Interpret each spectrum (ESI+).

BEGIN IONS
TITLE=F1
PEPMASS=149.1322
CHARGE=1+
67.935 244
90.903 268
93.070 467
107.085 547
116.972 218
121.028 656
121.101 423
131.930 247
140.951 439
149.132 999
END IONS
Composition C11H17+; not identified further. Elutes at 10.3 min.

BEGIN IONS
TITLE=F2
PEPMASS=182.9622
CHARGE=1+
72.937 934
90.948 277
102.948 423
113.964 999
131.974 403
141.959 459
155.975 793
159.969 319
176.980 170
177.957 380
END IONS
Likely inorganic or metal-containing ion. Estimated probability 0.80. Elutes at 7.2 min.

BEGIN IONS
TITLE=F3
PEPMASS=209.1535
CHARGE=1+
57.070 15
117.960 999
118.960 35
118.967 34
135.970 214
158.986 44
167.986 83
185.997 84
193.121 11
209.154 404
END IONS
Best ion formula, uncertain: C13H21O2+. A better scan would help confirm this. Some main peaks are unassigned, so the spectrum may be mixed. Elutes at 10.4 min.

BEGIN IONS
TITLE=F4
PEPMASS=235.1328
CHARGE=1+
57.070 94 C4H9+
118.948 63
161.060 74 C10H9O2+ loss of C4H10O
179.069 64 C10H11O3+ loss of C4H8
235.133 999 C14H19O3+ precursor
END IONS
Ion C14H19O3+, likely [M+H]+ of C14H18O3; structure open. Estimated probability 0.78. Elutes at 10.4 min.
Structure candidates for C14H18O3 [M+H]+, most likely first: butyl 3-methyl-3-phenyloxirane-2-carboxylate, CCCCOC(=O)C1OC1(C)c1ccccc1, p=0.10; 7-tert-butyl-5,8-dihydroxy-3,4-dihydro-2H-naphthalen-1-one, CC(C)(C)c1cc(O)c2c(c1O)C(=O)CCC2, p=0.06; butyl 4-prop-2-enoxybenzoate, C=CCOc1ccc(C(=O)OCCCC)cc1, p=0.04; not listed, p=0.80

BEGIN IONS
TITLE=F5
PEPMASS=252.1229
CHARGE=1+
81.034 41 C5H5O+
81.070 40 C6H9+
95.085 44 C7H11+
109.102 34 C8H13+
115.964 124
178.051 46 C9H8NO3+ loss of C4H10O
196.060 778 C9H10NO4+ loss of C4H8
214.237 31
224.092 799 C11H14NO4+ loss of C2H4
252.123 999 C13H18NO4+ precursor
END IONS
Likely CCOC(=O)c1cc(C(=O)OCC)c(C)nc1C (C13H17NO4, [M+H]+). Estimated probability 0.72. Elutes at 10.4 min.
Structure candidates for C13H17NO4 [M+H]+, most likely first: CCOC(=O)c1cc(C(=O)OCC)c(C)nc1C, p=0.72; diethyl 2-ethylpyridine-3,5-dicarboxylate, CCOC(=O)c1cnc(CC)c(C(=O)OCC)c1, p=0.08; not listed, p=0.20

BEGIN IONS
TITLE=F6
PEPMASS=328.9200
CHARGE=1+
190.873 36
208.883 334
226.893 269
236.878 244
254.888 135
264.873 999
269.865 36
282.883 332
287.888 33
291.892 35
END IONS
Likely inorganic or metal-containing ion. Estimated probability 0.80. Elutes at 10.2 min.

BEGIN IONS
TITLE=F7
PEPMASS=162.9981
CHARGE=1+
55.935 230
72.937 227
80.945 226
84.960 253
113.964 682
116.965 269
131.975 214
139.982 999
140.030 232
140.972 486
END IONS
Likely inorganic or metal-containing ion. Estimated probability 0.80. Elutes at 6.7 min.

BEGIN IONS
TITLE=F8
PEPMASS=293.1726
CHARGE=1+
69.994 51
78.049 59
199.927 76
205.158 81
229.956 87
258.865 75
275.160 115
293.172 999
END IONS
Best ion formula, uncertain: C15H26NaO4+. A better scan would help confirm this. Elutes at 10.3 min.

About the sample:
MS platform: Q Exactive
Sample metadata: run type: blank
Title: ABX 3D Mouse Plates 22-28
